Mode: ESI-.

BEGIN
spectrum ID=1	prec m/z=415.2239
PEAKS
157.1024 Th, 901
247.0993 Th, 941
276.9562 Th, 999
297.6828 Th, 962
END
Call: Ion formula probably C23H31N2O5-. Much of the strong signal is not assigned to this ion. RT 8.7 min. Collision energy 21.5.

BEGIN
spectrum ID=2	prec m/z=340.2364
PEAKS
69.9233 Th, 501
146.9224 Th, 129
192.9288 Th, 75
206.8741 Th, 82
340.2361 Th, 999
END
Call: Ion formula probably C23H31O2-. The selected precursor is its M+1 isotope peak. RT 8.7 min. Collision energy 21.5.

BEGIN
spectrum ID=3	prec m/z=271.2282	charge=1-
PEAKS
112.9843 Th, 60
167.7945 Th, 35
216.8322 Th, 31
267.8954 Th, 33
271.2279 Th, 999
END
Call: Ion formula probably C16H31O3-. This scan alone may not settle the call. RT 8.7 min. Collision energy 21.5.

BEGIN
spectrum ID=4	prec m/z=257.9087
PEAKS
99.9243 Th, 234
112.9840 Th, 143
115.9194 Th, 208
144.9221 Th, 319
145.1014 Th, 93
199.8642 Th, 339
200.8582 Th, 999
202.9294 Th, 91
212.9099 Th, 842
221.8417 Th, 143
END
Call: Likely inorganic or metal-containing ion. (p = 0.80). RT 8.7 min. Collision energy 21.5.

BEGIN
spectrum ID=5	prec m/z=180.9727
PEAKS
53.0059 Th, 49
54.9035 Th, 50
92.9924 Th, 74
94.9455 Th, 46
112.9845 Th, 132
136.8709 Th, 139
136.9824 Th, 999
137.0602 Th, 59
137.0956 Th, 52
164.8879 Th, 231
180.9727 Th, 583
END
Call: Likely inorganic or metal-containing ion. (p = 0.80). RT 8.7 min. Collision energy 21.5.

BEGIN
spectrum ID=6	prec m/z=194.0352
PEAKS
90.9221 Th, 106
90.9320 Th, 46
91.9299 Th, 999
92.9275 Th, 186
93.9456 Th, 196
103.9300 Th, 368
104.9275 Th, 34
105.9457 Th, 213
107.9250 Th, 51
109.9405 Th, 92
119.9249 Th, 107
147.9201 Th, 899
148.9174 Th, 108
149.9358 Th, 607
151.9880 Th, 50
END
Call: Likely inorganic or metal-containing ion. (p = 0.80) The spectrum may be mixed. RT 8.7 min. Collision energy 21.5.

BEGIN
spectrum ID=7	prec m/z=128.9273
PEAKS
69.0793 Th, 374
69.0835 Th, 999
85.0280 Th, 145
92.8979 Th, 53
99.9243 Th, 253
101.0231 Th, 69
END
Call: Likely inorganic or metal-containing ion. This scan alone may not settle the call. (p = 0.78) The spectrum may be mixed. RT 8.7 min. Collision energy 21.5.

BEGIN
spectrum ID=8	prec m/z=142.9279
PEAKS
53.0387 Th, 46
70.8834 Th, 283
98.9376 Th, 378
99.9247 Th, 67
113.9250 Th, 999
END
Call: Likely inorganic or metal-containing ion. (p = 0.80). RT 8.7 min. Collision energy 21.5.

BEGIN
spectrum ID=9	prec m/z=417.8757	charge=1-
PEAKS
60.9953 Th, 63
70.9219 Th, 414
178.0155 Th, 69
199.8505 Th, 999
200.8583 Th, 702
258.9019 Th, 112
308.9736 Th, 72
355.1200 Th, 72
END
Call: Likely inorganic or metal-containing ion. (p = 0.80). RT 8.8 min. Collision energy 21.5.

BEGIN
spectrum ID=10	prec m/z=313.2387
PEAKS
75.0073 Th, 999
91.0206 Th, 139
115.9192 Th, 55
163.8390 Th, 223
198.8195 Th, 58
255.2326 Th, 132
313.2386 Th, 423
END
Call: Likely formula C18H34O4 ([M-H]-, ion C18H33O4-). RT 8.8 min. Collision energy 21.5.

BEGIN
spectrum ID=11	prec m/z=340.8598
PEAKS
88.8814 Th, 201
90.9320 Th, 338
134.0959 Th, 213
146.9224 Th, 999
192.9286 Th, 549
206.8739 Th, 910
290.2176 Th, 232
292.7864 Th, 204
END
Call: Likely inorganic or metal-containing ion. (p = 0.80). RT 8.8 min. Collision energy 21.5.

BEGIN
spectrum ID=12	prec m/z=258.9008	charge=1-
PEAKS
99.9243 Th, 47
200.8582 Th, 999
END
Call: Likely inorganic or metal-containing ion. This scan alone may not settle the call. (p = 0.78). RT 8.8 min. Collision energy 21.5.

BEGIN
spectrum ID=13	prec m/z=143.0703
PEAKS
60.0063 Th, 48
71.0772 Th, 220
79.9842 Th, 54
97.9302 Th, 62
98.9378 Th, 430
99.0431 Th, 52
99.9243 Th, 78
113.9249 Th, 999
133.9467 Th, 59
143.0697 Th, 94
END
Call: Likely inorganic or metal-containing ion. This scan alone may not settle the call. (p = 0.78) The spectrum may be mixed. RT 8.8 min. Collision energy 21.5.

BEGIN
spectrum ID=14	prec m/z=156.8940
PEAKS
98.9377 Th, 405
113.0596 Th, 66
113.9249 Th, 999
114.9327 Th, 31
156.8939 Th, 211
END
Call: Likely inorganic or metal-containing ion. (p = 0.80) The spectrum may be mixed. RT 8.8 min. Collision energy 21.5.

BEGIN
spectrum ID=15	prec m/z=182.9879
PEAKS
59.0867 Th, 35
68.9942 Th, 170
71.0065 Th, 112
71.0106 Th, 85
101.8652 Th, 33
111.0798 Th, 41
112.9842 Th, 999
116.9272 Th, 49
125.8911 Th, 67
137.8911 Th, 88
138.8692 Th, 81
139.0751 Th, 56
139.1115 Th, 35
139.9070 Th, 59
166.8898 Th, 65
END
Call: Likely inorganic or metal-containing ion. (p = 0.80). RT 8.8 min. Collision energy 21.5.

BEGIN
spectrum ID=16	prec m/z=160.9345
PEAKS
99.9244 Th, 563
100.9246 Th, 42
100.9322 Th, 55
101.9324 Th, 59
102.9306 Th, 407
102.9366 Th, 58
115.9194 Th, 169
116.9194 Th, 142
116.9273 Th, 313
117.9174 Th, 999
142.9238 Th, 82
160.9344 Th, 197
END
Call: Likely inorganic or metal-containing ion. (p = 0.80) The spectrum may be mixed. RT 8.8 min. Collision energy 21.5.

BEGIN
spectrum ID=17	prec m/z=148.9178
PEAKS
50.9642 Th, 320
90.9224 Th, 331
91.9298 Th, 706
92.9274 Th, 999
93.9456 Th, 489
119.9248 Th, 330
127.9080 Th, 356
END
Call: Likely inorganic or metal-containing ion. (p = 0.80). RT 8.8 min. Collision energy 21.5.

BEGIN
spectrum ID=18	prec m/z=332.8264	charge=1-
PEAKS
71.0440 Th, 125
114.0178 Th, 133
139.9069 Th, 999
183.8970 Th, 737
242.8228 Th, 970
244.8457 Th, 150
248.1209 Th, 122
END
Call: Likely inorganic or metal-containing ion. (p = 0.80). RT 8.8 min. Collision energy 21.5.

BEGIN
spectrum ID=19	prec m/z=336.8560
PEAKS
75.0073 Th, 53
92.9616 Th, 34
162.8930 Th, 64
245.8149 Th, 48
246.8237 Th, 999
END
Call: Likely inorganic or metal-containing ion. (p = 0.80). RT 8.8 min. Collision energy 21.5.

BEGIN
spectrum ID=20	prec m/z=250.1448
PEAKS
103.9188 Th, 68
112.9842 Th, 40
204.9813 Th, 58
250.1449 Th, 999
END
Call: Likely inorganic or metal-containing ion. This scan alone may not settle the call. (p = 0.78) The spectrum may be mixed. RT 8.8 min. Collision energy 21.5.

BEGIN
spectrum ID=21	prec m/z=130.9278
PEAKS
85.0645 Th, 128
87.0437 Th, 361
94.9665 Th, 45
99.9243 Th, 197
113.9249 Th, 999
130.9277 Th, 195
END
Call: Likely inorganic or metal-containing ion. (p = 0.80). RT 8.8 min. Collision energy 21.5.

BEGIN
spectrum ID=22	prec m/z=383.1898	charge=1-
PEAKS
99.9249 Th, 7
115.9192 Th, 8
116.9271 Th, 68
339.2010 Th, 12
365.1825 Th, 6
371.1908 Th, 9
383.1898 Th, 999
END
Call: Probably not a sample metabolite as such: iron adduct ion, FeC16H38NO3Cl-. (p = 0.51). RT 8.8 min. Collision energy 21.5.

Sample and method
Organism: Solanum lycopersicum
Instrument: Thermo Q Exactive Plus Orbitrap
Study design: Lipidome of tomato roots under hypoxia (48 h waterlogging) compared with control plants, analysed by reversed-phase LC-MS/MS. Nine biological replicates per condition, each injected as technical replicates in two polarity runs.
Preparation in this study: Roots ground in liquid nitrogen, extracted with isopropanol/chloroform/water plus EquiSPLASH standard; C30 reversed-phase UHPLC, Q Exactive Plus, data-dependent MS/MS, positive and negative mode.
Material: roots
Extract: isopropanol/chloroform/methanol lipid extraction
Treatment: hypoxia (48 h waterlogging)
Method: C30 reversed phase, negative mode
Strain: Moneymaker
Dataset: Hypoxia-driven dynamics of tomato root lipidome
